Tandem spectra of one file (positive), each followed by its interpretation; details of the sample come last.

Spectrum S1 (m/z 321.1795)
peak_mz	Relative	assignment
248.090	127	C13H14NO4+ loss of C4H11N
206.081	255	C11H12NO3+ loss of C6H13NO
204.066	302	C11H10NO3+ loss of C6H15NO
193.138	69
188.069	54	C11H10NO2+ loss of C6H15NO2
162.054	398	C9H8NO2+ loss of C8H17NO2
158.060	57	C10H8NO+ loss of C7H17NO3
146.023	163
120.044	208
100.112	1000	C6H14N+
Result: Ion C17H25N2O4+, likely [M+H]+ of C17H24N2O4; structure open. (p = 0.85). RT 228 s.
Ranked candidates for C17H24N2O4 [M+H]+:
  CCN(CC)CCOC(=O)c1ccc(NC(=O)CC(C)=O)cc1 (in silico) (0.10)
  something else (0.90)

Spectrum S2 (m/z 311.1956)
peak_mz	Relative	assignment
311.195	62	precursor
238.107	100	C12H16NO4+ loss of C4H11N
195.084	80
194.081	1000	C10H12NO3+ loss of C6H15NO
176.070	431
132.044	306	C8H6NO+ loss of C8H21NO3
119.073	63
105.057	35
100.112	541	C6H14N+
72.081	36
Result: Tentatively 2-(diethylamino)ethyl 4-(2,3-dihydroxypropylamino)benzoate, CCN(CC)CCOC(=O)c1ccc(NCC(O)CO)cc1 (C16H26N2O4, [M+H]+). (p = 0.64). RT 228 s.
Ranked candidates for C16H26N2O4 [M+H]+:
  2-(diethylamino)ethyl 4-(2,3-dihydroxypropylamino)benzoate, CCN(CC)CCOC(=O)c1ccc(NCC(O)CO)cc1 (0.64)
  something else (0.36)

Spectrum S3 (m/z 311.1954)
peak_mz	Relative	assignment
311.195	68	precursor
238.106	86	C12H16NO4+ loss of C4H11N
220.097	34
195.084	66
194.081	1000	C10H12NO3+ loss of C6H15NO
176.070	414
132.044	272	C8H6NO+ loss of C8H21NO3
119.072	68
101.115	32
100.112	499	C6H14N+
Result: Tentatively 2-(diethylamino)ethyl 4-(2,3-dihydroxypropylamino)benzoate, CCN(CC)CCOC(=O)c1ccc(NCC(O)CO)cc1 (C16H26N2O4, [M+H]+). (p = 0.64). RT 229 s.
Ranked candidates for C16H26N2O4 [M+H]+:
  2-(diethylamino)ethyl 4-(2,3-dihydroxypropylamino)benzoate, CCN(CC)CCOC(=O)c1ccc(NCC(O)CO)cc1 (0.64)
  something else (0.36)

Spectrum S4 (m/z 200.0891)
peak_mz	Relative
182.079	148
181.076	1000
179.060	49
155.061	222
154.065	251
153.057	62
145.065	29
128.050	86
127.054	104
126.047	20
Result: No confident formula. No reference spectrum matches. RT 230 s.

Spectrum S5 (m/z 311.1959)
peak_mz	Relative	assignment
311.196	52	precursor
238.107	99	C12H16NO4+ loss of C4H11N
195.084	67
194.080	1000	C10H12NO3+ loss of C6H15NO
176.070	386
132.044	280	C8H6NO+ loss of C8H21NO3
119.072	62
105.057	39
101.115	39
100.112	522	C6H14N+
Result: Tentatively 2-(diethylamino)ethyl 4-(2,3-dihydroxypropylamino)benzoate, CCN(CC)CCOC(=O)c1ccc(NCC(O)CO)cc1 (C16H26N2O4, [M+H]+). (p = 0.64). RT 230 s.
Ranked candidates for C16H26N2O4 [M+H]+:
  2-(diethylamino)ethyl 4-(2,3-dihydroxypropylamino)benzoate, CCN(CC)CCOC(=O)c1ccc(NCC(O)CO)cc1 (0.64)
  something else (0.36)

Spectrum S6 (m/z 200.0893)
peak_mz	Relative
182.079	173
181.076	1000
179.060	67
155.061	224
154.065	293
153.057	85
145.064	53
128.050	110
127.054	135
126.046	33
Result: No confident formula. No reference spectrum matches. RT 231 s.

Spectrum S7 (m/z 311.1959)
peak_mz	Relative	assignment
311.195	52	precursor
238.106	124	C12H16NO4+ loss of C4H11N
220.096	46
195.083	63
194.080	1000	C10H12NO3+ loss of C6H15NO
176.070	374
132.044	242	C8H6NO+ loss of C8H21NO3
119.073	58
105.057	44
100.111	526	C6H14N+
Result: Tentatively 2-(diethylamino)ethyl 4-(2,3-dihydroxypropylamino)benzoate, CCN(CC)CCOC(=O)c1ccc(NCC(O)CO)cc1 (C16H26N2O4, [M+H]+). (p = 0.64). RT 231 s.
Ranked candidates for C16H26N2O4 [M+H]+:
  2-(diethylamino)ethyl 4-(2,3-dihydroxypropylamino)benzoate, CCN(CC)CCOC(=O)c1ccc(NCC(O)CO)cc1 (0.64)
  something else (0.36)

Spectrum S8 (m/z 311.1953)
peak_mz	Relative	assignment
311.198	57	precursor
238.107	118	C12H16NO4+ loss of C4H11N
195.084	64
194.080	1000	C10H12NO3+ loss of C6H15NO
193.070	45
176.070	316
132.044	260	C8H6NO+ loss of C8H21NO3
119.073	72
101.116	57
100.112	556	C6H14N+
Result: Tentatively 2-(diethylamino)ethyl 4-(2,3-dihydroxypropylamino)benzoate, CCN(CC)CCOC(=O)c1ccc(NCC(O)CO)cc1 (C16H26N2O4, [M+H]+). Likely class: Benzene and substituted derivatives. (p = 0.64). RT 232 s.
Ranked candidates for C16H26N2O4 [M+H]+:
  2-(diethylamino)ethyl 4-(2,3-dihydroxypropylamino)benzoate, CCN(CC)CCOC(=O)c1ccc(NCC(O)CO)cc1 (0.64)
  something else (0.36)

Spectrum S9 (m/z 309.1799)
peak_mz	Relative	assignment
309.179	79	precursor
238.107	64	C12H16NO4+ loss of C4H9N
236.090	178	C12H14NO4+ loss of C4H11N
194.081	505	C10H12NO3+ loss of C6H13NO
193.067	66
192.065	1000	C10H10NO3+ loss of C6H15NO
176.071	129	C10H10NO2+ loss of C6H15NO2
132.044	624	C8H6NO+ loss of C8H19NO3
120.044	105
100.112	856	C6H14N+
Result: Ion C16H25N2O4+, likely [M+H]+ of C16H24N2O4; structure open. (p = 0.79). RT 232 s.

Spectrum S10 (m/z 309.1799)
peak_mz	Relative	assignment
309.180	78	precursor
238.107	58	C12H16NO4+ loss of C4H9N
236.091	165	C12H14NO4+ loss of C4H11N
194.081	411	C10H12NO3+ loss of C6H13NO
193.069	87
192.065	1000	C10H10NO3+ loss of C6H15NO
176.070	151	C10H10NO2+ loss of C6H15NO2
132.044	602	C8H6NO+ loss of C8H19NO3
120.045	69
100.112	824	C6H14N+
Result: Ion C16H25N2O4+, likely [M+H]+ of C16H24N2O4; structure open. (p = 0.79). RT 233 s.

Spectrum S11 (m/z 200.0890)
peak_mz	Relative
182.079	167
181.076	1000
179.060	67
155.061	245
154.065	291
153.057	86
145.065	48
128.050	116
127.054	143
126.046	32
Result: No confident formula. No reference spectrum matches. RT 234 s.

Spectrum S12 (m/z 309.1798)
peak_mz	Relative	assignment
238.106	66	C12H16NO4+ loss of C4H9N
236.092	90	C12H14NO4+ loss of C4H11N
194.080	611	C10H12NO3+ loss of C6H13NO
192.065	625	C10H10NO3+ loss of C6H15NO
176.070	296	C10H10NO2+ loss of C6H15NO2
146.024	65
132.044	528	C8H6NO+ loss of C8H19NO3
120.044	107
119.072	72
100.112	1000	C6H14N+
Result: Ion C16H25N2O4+, likely [M+H]+ of C16H24N2O4; structure open. (p = 0.79). RT 234 s.

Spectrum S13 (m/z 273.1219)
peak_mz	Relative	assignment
273.122	183	precursor
256.115	55
255.113	484	C15H15N2O2+ loss of H2O
196.095	106
195.091	1000	C13H11N2+ loss of C2H6O3
167.070	58	C9H11O3+ loss of C6H6N2
164.070	64	C9H10NO2+ loss of C6H7NO
120.044	72
115.054	128	C9H7+ loss of C6H10N2O3
100.113	36
Result: [M+H]+ of C15H16N2O3; a weak lead is 4-(9H-Pyrido[3,4-b]indol-1-yl)-1,2,4-butanetriol, OCC(O)CC(O)c1nccc2c1[nH]c1ccccc12 or something close to it. (p = 0.52). RT 235 s.
Ranked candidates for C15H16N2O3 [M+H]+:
  4-(9H-Pyrido[3,4-b]indol-1-yl)-1,2,4-butanetriol, OCC(O)CC(O)c1nccc2c1[nH]c1ccccc12 (0.38)
  OCC(O)C(O)Cc1nccc2c1[nH]c1ccccc12 (in silico) (0.04)
  something else (0.58)

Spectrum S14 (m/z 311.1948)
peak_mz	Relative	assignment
311.194	46	precursor
238.107	104	C12H16NO4+ loss of C4H11N
195.085	87
194.080	1000	C10H12NO3+ loss of C6H15NO
176.071	337
132.044	234	C8H6NO+ loss of C8H21NO3
119.073	129
105.056	36
100.112	603	C6H14N+
72.080	36
Result: Tentatively 2-(diethylamino)ethyl 4-(2,3-dihydroxypropylamino)benzoate, CCN(CC)CCOC(=O)c1ccc(NCC(O)CO)cc1 (C16H26N2O4, [M+H]+). (p = 0.64). RT 235 s.
Ranked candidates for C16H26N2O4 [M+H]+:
  2-(diethylamino)ethyl 4-(2,3-dihydroxypropylamino)benzoate, CCN(CC)CCOC(=O)c1ccc(NCC(O)CO)cc1 (0.64)
  something else (0.36)

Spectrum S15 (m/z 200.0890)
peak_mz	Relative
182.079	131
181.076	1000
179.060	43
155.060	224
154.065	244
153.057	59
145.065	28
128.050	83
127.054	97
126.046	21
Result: No confident formula. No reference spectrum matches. RT 236 s.

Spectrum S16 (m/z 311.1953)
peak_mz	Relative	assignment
311.196	62	precursor
238.105	93	C12H16NO4+ loss of C4H11N
195.087	71
194.080	1000	C10H12NO3+ loss of C6H15NO
176.070	345
132.044	164	C8H6NO+ loss of C8H21NO3
119.073	98
105.056	73
101.114	43
100.112	621	C6H14N+
Result: Tentatively 2-(diethylamino)ethyl 4-(2,3-dihydroxypropylamino)benzoate, CCN(CC)CCOC(=O)c1ccc(NCC(O)CO)cc1 (C16H26N2O4, [M+H]+). Likely class: Benzene and substituted derivatives. (p = 0.64). RT 236 s.
Ranked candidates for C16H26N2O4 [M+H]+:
  2-(diethylamino)ethyl 4-(2,3-dihydroxypropylamino)benzoate, CCN(CC)CCOC(=O)c1ccc(NCC(O)CO)cc1 (0.64)
  something else (0.36)

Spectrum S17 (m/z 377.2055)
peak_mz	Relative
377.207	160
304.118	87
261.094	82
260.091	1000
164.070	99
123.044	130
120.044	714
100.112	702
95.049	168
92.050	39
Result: By mass alone: 123.044 C7H7O2+, 100.112 C6H14N+, 95.049 C6H7O+. Candidate ion formulas, none certain: C20H29N2O5+ 0.29. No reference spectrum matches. RT 236 s.

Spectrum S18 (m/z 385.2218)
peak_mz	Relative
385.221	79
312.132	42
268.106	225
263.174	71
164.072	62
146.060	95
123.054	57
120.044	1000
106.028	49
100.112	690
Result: By mass alone: 100.112 C6H14N+. Candidate ion formulas, none certain: C21H29N4O3+ 0.28. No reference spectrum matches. RT 237 s.

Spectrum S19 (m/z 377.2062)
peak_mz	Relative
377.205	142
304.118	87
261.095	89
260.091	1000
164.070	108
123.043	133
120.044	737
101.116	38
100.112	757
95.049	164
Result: By mass alone: 100.112 C6H14N+. Candidate ion formulas, none certain: C20H29N2O5+ 0.11. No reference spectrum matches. RT 237 s.

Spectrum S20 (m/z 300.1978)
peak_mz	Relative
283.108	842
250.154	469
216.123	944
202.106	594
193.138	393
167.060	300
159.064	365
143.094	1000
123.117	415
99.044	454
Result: By mass alone: 123.117 C9H15+, 99.044 C5H7O2+. No confident formula. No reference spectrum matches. RT 237 s.

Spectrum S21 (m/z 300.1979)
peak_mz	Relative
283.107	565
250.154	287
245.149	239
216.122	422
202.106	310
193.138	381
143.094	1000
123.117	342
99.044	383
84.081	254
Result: By mass alone: 123.117 C9H15+, 99.044 C5H7O2+, 84.081 C5H10N+. Possible markers: 84.081 (lysine or pipecolate immonium). No confident formula. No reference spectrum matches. RT 238 s.

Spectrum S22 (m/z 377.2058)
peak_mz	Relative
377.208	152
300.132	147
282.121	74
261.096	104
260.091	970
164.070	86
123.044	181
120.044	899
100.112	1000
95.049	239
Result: By mass alone: 100.112 C6H14N+. Candidate ion formulas, none certain: C20H29N2O5+ 0.22. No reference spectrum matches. RT 238 s.

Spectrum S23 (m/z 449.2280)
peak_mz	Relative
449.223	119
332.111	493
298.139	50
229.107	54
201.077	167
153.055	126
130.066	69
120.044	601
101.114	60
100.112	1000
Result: By mass alone: 130.066 C9H8N+, 100.112 C6H14N+. No confident formula. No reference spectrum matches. RT 239 s.

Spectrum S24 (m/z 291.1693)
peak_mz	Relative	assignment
246.076	67
218.080	106	C12H12NO3+ loss of C4H11N
196.068	96
176.070	115	C10H10NO2+ loss of C6H13NO
164.070	129	C9H10NO2+ loss of C7H13NO
132.044	89	C8H6NO+ loss of C8H17NO2
120.044	234
119.036	56
105.058	59
100.112	1000	C6H14N+ loss of C10H9NO3
Result: Ion C16H23N2O3+, likely [M+H]+ of C16H22N2O3; structure open. (p = 0.77). RT 239 s.
Ranked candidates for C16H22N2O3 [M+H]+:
  2-(diethylamino)ethyl 4-(prop-2-enoylamino)benzoate, C=CC(=O)Nc1ccc(C(=O)OCCN(CC)CC)cc1 (0.19)
  something else (0.81)

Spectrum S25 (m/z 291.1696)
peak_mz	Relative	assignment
246.076	117
233.113	61
228.065	76
218.081	124	C12H12NO3+ loss of C4H11N
196.068	138
176.071	51
164.070	147	C9H10NO2+ loss of C7H13NO
120.044	286
105.057	66
100.112	1000	C6H14N+ loss of C10H9NO3
Result: Ion C16H23N2O3+, likely [M+H]+ of C16H22N2O3; structure open. (p = 0.78). RT 240 s.
Ranked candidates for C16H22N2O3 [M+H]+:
  2-(diethylamino)ethyl 4-(prop-2-enoylamino)benzoate, C=CC(=O)Nc1ccc(C(=O)OCCN(CC)CC)cc1 (0.19)
  something else (0.81)

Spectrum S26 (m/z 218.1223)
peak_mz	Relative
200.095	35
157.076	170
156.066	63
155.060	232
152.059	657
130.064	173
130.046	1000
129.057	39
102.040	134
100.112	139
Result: By mass alone: 100.112 C6H14N+. No confident formula. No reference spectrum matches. RT 240 s.

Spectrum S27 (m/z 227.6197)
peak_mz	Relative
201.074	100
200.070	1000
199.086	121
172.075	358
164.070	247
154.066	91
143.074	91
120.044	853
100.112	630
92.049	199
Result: No confident formula. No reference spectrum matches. RT 240 s.

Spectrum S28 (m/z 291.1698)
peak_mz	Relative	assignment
246.076	104
233.114	76	C14H17O3+ loss of C2H6N2
228.065	80
218.081	139	C12H12NO3+ loss of C4H11N
196.067	134
164.071	146	C9H10NO2+ loss of C7H13NO
132.044	70	C8H6NO+ loss of C8H17NO2
120.044	261
105.057	70
100.112	1000	C6H14N+ loss of C10H9NO3
Result: Ion C16H23N2O3+, likely [M+H]+ of C16H22N2O3; structure open. (p = 0.77). RT 241 s.
Ranked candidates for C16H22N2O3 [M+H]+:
  2-(diethylamino)ethyl 4-(prop-2-enoylamino)benzoate, C=CC(=O)Nc1ccc(C(=O)OCCN(CC)CC)cc1 (0.19)
  something else (0.81)

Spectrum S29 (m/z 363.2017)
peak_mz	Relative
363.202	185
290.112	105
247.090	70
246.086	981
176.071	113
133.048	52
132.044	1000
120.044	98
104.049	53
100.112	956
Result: By mass alone: 104.049 C7H6N+, 100.112 C6H14N+. Candidate ion formulas, none certain: C18H27N4O4+ 0.09. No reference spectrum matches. RT 241 s.

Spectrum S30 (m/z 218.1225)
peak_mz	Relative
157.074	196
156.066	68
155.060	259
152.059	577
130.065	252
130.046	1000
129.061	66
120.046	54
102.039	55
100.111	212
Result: No confident formula. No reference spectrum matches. RT 241 s.

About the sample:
Mass spectrometer: ESI-qQTOF Impact II
Run type: medium control
Medium: A1 medium
Data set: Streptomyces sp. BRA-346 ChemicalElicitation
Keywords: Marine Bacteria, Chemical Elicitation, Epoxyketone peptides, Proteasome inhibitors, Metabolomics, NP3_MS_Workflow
